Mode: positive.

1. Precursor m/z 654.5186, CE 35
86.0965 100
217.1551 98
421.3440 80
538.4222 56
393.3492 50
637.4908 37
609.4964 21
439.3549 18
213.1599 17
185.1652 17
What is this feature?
Mass differences fit NH3 to 637.4908, CH3NO to 609.4964. Low-mass fragments fit 86.0965 C5H12N+. Tentative formulas, best first: C38H69N3NaO4+ (88% of fragment height). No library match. tR 191 s.

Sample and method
Organism or sample type: Homo sapiens
Instrument: Obitrap ID-X Tribrid
Method: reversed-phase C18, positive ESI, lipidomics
Clinical group: deceased body donor
Decomposition stage: Skeletonised
Material: tibial bone
Time: 219 days post-mortem
Study: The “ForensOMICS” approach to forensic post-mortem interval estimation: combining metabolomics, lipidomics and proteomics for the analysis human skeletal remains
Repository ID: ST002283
